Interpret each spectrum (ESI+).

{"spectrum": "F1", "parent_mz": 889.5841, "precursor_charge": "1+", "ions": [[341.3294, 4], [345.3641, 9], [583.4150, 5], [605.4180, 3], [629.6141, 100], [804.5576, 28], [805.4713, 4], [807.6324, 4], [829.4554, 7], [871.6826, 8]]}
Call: Best ion formula, uncertain: C47H86O13P+. A better scan would help confirm this. RT 1088 s.

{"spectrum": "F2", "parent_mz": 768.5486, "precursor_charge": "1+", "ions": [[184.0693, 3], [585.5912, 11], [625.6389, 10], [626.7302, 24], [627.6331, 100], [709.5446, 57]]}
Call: Best ion formula, uncertain: C43H77NO8P+. The selected precursor is its M+2 isotope peak. RT 1170 s.

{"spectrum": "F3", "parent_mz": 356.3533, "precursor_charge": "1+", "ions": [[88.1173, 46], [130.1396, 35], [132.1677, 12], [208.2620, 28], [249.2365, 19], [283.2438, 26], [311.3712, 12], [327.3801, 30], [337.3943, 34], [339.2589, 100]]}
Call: Composition C22H46NO2+; not identified further. A better scan would help confirm this. Some main peaks are unassigned, so the spectrum may be mixed. RT 1145 s.

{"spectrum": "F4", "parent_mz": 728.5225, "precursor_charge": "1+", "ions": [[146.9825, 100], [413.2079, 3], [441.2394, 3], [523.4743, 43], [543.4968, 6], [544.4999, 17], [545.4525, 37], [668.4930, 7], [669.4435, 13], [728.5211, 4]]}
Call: C38H76NNaO8P+; most likely C38H76NO8P as [M+Na]+. No structure assigned. Class: Glycerophospholipids. (p = 0.89). RT 1109 s.
Peak assignments: 146.9825 = C2H5NaO4P+; 523.4743 = C33H63O4+; 728.5211 = C38H76NNaO8P+ (precursor)

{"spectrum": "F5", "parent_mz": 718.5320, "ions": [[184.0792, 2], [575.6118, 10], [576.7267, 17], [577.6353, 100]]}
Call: Best ion formula, uncertain: C39H75NO8P+. The selected precursor is its M+2 isotope peak. RT 1161 s.

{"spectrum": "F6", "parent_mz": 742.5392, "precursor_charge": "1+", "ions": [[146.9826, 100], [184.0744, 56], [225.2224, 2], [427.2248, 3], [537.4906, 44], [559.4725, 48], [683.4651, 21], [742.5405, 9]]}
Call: Probably PC 31:0, C39H78NO8P, as [M+Na]+. (p = 0.82). RT 1171 s.
Peak assignments: 146.9826 = C2H5NaO4P+; 537.4906 = C34H65O4+; 559.4725 = C34H64NaO4+; 683.4651 = C36H69NaO8P+ (loss of C3H9N); 742.5405 = C39H78NNaO8P+ (precursor)

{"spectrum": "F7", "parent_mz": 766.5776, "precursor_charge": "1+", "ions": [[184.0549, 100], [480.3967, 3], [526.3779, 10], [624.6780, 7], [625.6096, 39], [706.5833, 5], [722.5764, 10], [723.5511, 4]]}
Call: Best ion formula, uncertain: C44H81NO7P+. A better scan would help confirm this. Some main peaks are unassigned, so the spectrum may be mixed. RT 1187 s.

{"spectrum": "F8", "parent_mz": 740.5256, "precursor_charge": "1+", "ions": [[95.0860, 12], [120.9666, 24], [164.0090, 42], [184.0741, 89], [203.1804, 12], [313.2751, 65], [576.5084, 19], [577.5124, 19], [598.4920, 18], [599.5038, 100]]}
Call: Composition C41H75NO8P+; not identified further. Class: Glycerophospholipids. (p = 1.00). RT 1159 s.
Peak assignments: 95.0860 = C7H11+; 184.0741 = C5H15NO4P+; 203.1804 = C15H23+; 313.2751 = C19H37O3+

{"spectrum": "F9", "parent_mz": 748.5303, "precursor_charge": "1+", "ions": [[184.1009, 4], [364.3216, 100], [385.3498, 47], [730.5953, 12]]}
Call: Best ion formula, uncertain: C43H75NO7P+. RT 1196 s.

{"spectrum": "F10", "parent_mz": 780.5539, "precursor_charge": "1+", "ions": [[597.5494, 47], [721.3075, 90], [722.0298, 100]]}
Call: Best ion formula, uncertain: C42H80NNaO8P+. Some main peaks are unassigned, so the spectrum may be mixed. RT 1151 s.

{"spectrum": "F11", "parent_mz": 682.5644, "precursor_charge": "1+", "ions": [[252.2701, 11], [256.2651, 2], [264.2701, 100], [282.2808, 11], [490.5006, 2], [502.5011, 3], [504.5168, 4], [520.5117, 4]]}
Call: Probably HexCer 34:1;O2, C40H77NO8, as [M+H-H2O]+. (p = 0.81). RT 1152 s.
Peak assignments: 252.2701 = C17H34N+; 264.2701 = C18H34N+; 282.2808 = C18H36NO+; 504.5168 = C34H66NO+

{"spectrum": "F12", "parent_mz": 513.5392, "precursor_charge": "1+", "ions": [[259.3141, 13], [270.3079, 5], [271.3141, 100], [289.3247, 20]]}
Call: Likely inorganic or metal-containing ion. A better scan would help confirm this. (p = 0.78). RT 1199 s.

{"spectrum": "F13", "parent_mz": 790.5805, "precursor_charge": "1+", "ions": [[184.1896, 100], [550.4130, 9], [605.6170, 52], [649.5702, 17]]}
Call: Best ion formula, uncertain: C46H81NO7P+. A better scan would help confirm this. Some main peaks are unassigned, so the spectrum may be mixed. RT 1157 s.

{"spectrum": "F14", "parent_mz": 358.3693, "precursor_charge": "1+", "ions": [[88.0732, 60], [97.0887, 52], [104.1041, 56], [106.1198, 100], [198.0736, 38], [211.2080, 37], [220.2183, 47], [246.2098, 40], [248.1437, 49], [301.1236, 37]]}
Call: Best ion formula, uncertain: C22H48NO2+. Some main peaks are unassigned, so the spectrum may be mixed. RT 1091 s.

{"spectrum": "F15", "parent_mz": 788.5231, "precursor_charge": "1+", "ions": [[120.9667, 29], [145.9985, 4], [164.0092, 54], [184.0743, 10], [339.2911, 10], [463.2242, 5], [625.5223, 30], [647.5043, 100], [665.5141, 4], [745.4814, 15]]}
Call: Best ion formula, uncertain: C43H76NNaO8P+. Class: Glycerophospholipids. (p = 0.84). RT 1170 s.
Peak assignments: 164.0092 = C2H8NNaO4P+; 339.2911 = C21H39O3+; 463.2242 = C23H37NaO6P+; 625.5223 = C41H69O4+; 745.4814 = C41H71NaO8P+ (loss of C2H5N)

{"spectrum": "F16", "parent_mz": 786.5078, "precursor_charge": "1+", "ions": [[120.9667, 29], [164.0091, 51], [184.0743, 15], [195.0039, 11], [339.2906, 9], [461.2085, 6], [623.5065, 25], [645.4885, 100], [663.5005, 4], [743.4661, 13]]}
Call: Best ion formula, uncertain: C43H74NNaO8P+. Class: Glycerophospholipids. (p = 0.80). RT 1096 s.
Peak assignments: 164.0091 = C2H8NNaO4P+; 195.0039 = C3H9NaO6P+; 339.2906 = C21H39O3+; 461.2085 = C23H35NaO6P+; 623.5065 = C41H67O4+; 645.4885 = C41H66NaO4+; 743.4661 = C41H69NaO8P+ (loss of C2H5N)

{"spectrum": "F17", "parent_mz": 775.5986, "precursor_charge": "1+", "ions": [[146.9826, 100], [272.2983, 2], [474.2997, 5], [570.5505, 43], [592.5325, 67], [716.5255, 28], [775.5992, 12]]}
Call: Composition C42H84N2O8P+; not identified further. Class: Glycerophospholipids. A better scan would help confirm this. (p = 0.90). RT 1176 s.
Peak assignments: 474.2997 = C24H45NO6P+; 570.5505 = C38H70N2O+•; 592.5325 = C37H70NO4+; 716.5255 = C39H75NO8P+ (loss of C3H9N); 775.5992 = C42H84N2O8P+ (precursor)

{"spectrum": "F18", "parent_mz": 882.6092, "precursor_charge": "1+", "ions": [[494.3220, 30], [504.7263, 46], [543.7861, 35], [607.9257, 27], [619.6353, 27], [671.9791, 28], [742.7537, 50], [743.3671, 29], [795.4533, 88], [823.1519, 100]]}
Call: Best ion formula, uncertain: C45H89NO13P+. Another ion of the same compound would help confirm this. Some main peaks are unassigned, so the spectrum may be mixed. RT 1140 s.

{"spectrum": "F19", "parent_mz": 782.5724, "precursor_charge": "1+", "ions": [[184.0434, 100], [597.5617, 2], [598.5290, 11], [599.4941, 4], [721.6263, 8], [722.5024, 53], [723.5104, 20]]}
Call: Best ion formula, uncertain: C44H81NO8P+. RT 1131 s.

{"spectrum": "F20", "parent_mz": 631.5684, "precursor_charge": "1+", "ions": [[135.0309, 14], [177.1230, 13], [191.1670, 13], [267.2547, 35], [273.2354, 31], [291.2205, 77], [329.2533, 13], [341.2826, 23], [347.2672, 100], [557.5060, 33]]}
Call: Best ion formula, uncertain: C41H75O4+. A better scan would help confirm this. Some main peaks are unassigned, so the spectrum may be mixed. RT 1154 s.

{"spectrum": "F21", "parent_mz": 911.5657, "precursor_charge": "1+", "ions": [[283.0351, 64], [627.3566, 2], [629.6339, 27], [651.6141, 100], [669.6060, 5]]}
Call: Best ion formula, uncertain: C47H85NaO13P+. A better scan would help confirm this. RT 1085 s.

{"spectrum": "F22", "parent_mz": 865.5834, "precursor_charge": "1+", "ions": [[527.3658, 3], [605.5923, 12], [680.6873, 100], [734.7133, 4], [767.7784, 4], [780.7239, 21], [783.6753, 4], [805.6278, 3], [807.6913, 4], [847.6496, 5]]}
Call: Best ion formula, uncertain: C45H86O13P+. Another ion of the same compound would help confirm this. Some main peaks are unassigned, so the spectrum may be mixed. RT 1135 s.

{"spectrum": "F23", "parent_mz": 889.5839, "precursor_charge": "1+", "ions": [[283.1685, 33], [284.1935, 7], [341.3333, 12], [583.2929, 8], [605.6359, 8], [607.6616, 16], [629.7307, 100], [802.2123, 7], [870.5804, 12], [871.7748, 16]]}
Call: Best ion formula, uncertain: C47H86O13P+. A better scan would help confirm this. Some main peaks are unassigned, so the spectrum may be mixed. RT 1119 s.

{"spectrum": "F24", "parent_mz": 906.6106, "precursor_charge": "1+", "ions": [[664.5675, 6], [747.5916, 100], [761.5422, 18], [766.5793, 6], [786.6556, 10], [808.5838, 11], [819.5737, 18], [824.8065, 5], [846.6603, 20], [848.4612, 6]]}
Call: A weak lead: PI 38:3, C47H85O13P, [M+NH4]+. A better scan would help confirm this. (p = 0.69). RT 1095 s.
Peak assignments: 664.5675 = C37H79NO6P+; 747.5916 = C42H84O8P+; 766.5793 = C44H81NO7P+

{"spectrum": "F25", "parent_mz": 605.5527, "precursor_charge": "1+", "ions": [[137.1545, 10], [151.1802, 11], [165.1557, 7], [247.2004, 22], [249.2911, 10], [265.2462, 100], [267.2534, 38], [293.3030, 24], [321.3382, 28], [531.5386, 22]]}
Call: Best ion formula, uncertain: C39H73O4+. A better scan would help confirm this. Some main peaks are unassigned, so the spectrum may be mixed. RT 1123 s.

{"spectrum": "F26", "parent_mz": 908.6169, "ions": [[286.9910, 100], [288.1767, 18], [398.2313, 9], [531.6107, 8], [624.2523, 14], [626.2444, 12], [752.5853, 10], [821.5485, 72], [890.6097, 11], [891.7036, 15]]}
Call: Best ion formula, uncertain: C47H89NO13P+. The selected precursor is its M+2 isotope peak. RT 1086 s.

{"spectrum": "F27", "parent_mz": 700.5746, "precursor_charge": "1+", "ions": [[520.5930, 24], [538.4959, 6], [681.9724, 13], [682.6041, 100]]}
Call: Best ion formula, uncertain: C40H78NO8+. Some main peaks are unassigned, so the spectrum may be mixed. RT 1151 s.

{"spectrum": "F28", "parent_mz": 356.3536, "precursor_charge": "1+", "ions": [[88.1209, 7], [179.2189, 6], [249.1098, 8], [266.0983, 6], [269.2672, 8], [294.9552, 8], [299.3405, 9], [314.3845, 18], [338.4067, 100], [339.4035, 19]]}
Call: Best ion formula, uncertain: C22H46NO2+. Some main peaks are unassigned, so the spectrum may be mixed. RT 1097 s.

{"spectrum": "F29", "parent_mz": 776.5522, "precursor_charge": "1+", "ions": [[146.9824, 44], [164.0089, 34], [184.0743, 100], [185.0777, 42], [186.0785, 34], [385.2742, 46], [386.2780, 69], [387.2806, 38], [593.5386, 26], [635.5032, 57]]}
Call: No formula scored well. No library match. RT 1198 s.

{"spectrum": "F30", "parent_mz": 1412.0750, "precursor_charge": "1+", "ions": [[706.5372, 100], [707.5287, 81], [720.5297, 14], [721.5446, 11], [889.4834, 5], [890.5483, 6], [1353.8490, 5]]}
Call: Best ion formula, uncertain: C76H153N2O16P2+. Another ion of the same compound would help confirm this. Some main peaks are unassigned, so the spectrum may be mixed. RT 1103 s.

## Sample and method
Organism or sample type: Homo sapiens
Mass spectrometer: LTQ Orbitrap Velos
Material: cells
Time: 48 h
Treatment: viral protein NSP11 plasmid
Strain: HEK293T
Project: A global lipid map reveals host dependency factors conserved across SARS-CoV-2 variants
